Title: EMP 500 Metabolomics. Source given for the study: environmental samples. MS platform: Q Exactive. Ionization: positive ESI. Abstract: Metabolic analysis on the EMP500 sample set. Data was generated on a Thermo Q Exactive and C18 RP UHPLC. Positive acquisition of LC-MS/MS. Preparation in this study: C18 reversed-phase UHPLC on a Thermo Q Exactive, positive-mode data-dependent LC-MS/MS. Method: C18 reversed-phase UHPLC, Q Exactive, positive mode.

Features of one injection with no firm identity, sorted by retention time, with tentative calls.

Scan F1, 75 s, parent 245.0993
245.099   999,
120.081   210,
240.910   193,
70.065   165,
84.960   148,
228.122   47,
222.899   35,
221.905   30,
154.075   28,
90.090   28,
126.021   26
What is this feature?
Reads as inorganic or metal-containing ion. A better scan would help confirm this.

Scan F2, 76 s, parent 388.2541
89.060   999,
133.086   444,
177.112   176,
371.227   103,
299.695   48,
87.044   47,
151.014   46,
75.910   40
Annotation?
Likely Octaethylene glycol, OCCOCCOCCOCCOCCOCCOCCOCCO (C16H34O9, [M+NH4]+). Class: Organooxygen compounds.
Candidates for C16H34O9 [M+NH4]+, with the chance of each: 0.78 Octaethylene glycol, OCCOCCOCCOCCOCCOCCOCCOCCO | 0.22 none of these
Peaks: 87.044 C4H7O2+ | 89.060 C4H9O2+ | 133.086 C6H13O3+ | 177.112 C8H17O4+ | 371.227 C16H35O9+ (loss of NH3)

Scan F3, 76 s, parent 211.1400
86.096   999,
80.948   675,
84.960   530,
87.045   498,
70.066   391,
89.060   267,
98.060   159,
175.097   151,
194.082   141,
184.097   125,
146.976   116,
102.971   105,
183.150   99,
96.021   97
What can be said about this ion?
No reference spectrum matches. No formula scored well. Low-mass fragments fit 89.060 C4H9O2+, 86.096 C5H12N+. Often a marker: 89.060 (polyethylene glycol unit), 86.096 (leucine or isoleucine immonium); isomers are possible.

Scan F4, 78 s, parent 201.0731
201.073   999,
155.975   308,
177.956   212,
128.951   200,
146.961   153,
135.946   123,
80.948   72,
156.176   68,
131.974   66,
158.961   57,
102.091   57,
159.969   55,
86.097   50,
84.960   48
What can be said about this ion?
Reads as inorganic or metal-containing ion.

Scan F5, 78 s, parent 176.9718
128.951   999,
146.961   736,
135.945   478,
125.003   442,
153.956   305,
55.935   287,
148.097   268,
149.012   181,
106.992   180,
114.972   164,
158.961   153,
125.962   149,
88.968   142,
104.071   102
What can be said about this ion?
Reads as inorganic or metal-containing ion.

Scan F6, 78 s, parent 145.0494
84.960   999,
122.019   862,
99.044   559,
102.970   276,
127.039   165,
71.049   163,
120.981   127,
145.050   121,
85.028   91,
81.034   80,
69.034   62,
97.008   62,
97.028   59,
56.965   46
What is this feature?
Tentative composition C6H9O4+. Some main peaks are unassigned, so the spectrum may be mixed.

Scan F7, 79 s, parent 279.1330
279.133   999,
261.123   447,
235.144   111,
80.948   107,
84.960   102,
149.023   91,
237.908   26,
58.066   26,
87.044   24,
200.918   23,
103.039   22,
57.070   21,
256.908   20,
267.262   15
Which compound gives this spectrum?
Tentative composition C14H19N2O4+. The call may need more than this one scan.
Peaks: 57.070 C4H9+ | 58.066 C3H8N+ | 87.044 C4H7O2+ (loss of C10H12N2O2) | 103.039 C4H7O3+ (loss of C10H12N2O) | 149.023 C8H5O3+ (loss of C6H14N2O) | 235.144 C13H19N2O2+ (loss of CO2) | 261.123 C14H17N2O3+ (loss of H2O) | 279.133 C14H19N2O4+ (precursor)

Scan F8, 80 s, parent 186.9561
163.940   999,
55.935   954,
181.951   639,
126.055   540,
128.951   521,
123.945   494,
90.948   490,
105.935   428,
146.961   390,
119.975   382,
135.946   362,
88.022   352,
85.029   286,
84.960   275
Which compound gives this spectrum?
Reads as inorganic or metal-containing ion.

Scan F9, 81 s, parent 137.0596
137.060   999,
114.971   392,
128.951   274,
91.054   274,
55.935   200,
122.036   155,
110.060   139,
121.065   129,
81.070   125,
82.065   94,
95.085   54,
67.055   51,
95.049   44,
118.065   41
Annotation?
Composition C8H9O2+; not identified further.

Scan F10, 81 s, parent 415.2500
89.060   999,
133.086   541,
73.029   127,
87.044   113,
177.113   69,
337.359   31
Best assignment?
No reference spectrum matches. Tentative formulas, best first: C22H39O5S+ 0.79. Top candidate: [M+H]+ of C22H38O5S. Under C22H39O5S+: main product ions: 87.044 C4H7O2+, 73.029 C3H5O2+.

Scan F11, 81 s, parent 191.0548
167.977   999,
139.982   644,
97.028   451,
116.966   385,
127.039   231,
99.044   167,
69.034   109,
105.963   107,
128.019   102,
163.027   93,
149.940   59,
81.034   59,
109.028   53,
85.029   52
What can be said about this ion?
Composition C7H11O6+; not identified further. Some main peaks are unassigned, so the spectrum may be mixed.

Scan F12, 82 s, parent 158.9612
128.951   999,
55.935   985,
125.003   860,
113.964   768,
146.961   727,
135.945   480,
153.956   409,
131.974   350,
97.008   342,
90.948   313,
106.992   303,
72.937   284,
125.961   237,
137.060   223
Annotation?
Reads as inorganic or metal-containing ion.

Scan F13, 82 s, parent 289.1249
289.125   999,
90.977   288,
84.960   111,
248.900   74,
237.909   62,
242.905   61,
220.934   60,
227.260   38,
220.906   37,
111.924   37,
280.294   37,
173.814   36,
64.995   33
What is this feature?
Reads as inorganic or metal-containing ion. A better scan would help confirm this.

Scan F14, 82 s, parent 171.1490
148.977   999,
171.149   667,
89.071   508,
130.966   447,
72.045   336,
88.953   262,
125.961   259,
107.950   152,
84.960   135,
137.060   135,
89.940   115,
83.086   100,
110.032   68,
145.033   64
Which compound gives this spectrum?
Tentative composition C9H19N2O+. Some main peaks are unassigned, so the spectrum may be mixed.

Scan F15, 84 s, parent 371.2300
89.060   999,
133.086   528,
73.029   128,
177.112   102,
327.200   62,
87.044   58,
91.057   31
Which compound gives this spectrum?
[M+H]+ of C16H34O9; probably Octaethylene glycol, OCCOCCOCCOCCOCCOCCOCCOCCO or a near isomer.
Candidates for C16H34O9 [M+H]+, with the chance of each: 0.46 Octaethylene glycol, OCCOCCOCCOCCOCCOCCOCCOCCO | 0.54 none of these
Peaks: 73.029 C3H5O2+ | 87.044 C4H7O2+ | 89.060 C4H9O2+ | 133.086 C6H13O3+ | 177.112 C8H17O4+ (loss of C8H18O5) | 327.200 C14H31O8+ (loss of C2H4O)

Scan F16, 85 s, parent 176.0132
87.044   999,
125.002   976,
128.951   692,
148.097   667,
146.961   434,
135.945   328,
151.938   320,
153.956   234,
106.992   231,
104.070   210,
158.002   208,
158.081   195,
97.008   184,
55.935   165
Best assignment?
Reads as inorganic or metal-containing ion.

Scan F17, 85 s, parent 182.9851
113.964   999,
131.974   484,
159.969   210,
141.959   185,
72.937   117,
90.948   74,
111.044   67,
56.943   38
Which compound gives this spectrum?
Reads as inorganic or metal-containing ion.

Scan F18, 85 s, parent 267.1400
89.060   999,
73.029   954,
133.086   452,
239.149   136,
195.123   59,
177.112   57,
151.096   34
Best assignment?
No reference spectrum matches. No formula scored well. Low-mass fragments fit 89.060 C4H9O2+, 73.029 C3H5O2+. Often a marker: 89.060 (polyethylene glycol unit); isomers are possible.

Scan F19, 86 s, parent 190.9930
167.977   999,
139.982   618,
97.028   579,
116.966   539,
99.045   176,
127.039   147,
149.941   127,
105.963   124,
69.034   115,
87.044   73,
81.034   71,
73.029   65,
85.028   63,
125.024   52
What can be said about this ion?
Reads as inorganic or metal-containing ion. A better scan would help confirm this.

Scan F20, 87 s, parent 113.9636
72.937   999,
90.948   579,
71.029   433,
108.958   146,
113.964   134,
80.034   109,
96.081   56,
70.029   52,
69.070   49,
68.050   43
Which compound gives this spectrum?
Reads as iron adduct ion (FeC2H4NO+).

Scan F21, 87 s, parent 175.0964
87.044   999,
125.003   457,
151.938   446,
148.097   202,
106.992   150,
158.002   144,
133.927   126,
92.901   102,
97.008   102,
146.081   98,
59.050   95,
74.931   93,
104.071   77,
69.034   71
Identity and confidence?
Ion C8H15O4+, likely [M+H]+ of C8H14O4; structure open. Some main peaks are unassigned, so the spectrum may be mixed.

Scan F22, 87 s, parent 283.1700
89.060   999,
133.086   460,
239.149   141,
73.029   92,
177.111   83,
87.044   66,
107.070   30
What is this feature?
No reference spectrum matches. No formula scored well. Low-mass fragments fit 89.060 C4H9O2+, 87.044 C4H7O2+, 73.029 C3H5O2+. Often a marker: 89.060 (polyethylene glycol unit); isomers are possible.

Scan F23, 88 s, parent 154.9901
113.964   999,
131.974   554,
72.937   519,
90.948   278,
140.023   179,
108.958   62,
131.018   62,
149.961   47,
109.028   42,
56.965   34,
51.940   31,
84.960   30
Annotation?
Reads as inorganic or metal-containing ion.

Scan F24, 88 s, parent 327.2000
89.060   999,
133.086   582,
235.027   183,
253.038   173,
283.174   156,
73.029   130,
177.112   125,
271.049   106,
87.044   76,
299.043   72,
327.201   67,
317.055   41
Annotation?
Likely heptaethylene glycol, OCCOCCOCCOCCOCCOCCOCCO (C14H30O8, [M+H]+). Class: Organooxygen compounds.
Candidates for C14H30O8 [M+H]+, with the chance of each: 0.72 heptaethylene glycol, OCCOCCOCCOCCOCCOCCOCCO | 0.28 none of these
Peaks: 73.029 C3H5O2+ | 87.044 C4H7O2+ | 89.060 C4H9O2+ | 133.086 C6H13O3+ (loss of C8H18O5) | 177.112 C8H17O4+ (loss of C6H14O4) | 283.174 C12H27O7+ (loss of C2H4O) | 327.201 C14H31O8+ (precursor)

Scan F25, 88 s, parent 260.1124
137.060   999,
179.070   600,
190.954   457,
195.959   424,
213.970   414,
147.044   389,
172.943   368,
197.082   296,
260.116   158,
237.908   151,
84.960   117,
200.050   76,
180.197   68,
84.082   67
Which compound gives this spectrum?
Tentative composition C11H18NO6+.

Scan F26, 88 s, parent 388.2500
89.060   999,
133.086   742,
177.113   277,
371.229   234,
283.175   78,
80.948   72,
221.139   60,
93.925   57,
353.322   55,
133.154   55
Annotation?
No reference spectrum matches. Tentative formulas, best first: C20H38NO4S+ 0.26. Low-mass fragments fit 89.060 C4H9O2+. Often a marker: 89.060 (polyethylene glycol unit); isomers are possible.

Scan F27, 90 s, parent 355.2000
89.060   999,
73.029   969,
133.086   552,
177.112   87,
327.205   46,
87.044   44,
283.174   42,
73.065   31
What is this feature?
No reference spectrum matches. Tentative formulas, best first: C17H33NaO4P+ 0.20. Low-mass fragments fit 89.060 C4H9O2+, 73.029 C3H5O2+. Often a marker: 89.060 (polyethylene glycol unit); isomers are possible.

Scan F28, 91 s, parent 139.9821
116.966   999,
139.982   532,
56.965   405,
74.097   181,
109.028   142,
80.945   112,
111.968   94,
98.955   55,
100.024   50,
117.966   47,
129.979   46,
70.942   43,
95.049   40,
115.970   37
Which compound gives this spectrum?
Reads as inorganic or metal-containing ion.

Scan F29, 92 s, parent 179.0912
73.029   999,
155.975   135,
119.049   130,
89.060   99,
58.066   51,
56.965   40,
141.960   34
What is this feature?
Tentative composition C7H15O5+.
Candidates for C7H14O5 [M+H]+, with the chance of each: 0.40 2-[2-(2-hydroxyethoxy)ethoxy]ethyl formate, O=COCCOCCOCCO | 0.60 none of these
Peaks: 73.029 C3H5O2+ (loss of C4H10O3) | 89.060 C4H9O2+ (loss of C3H6O3)
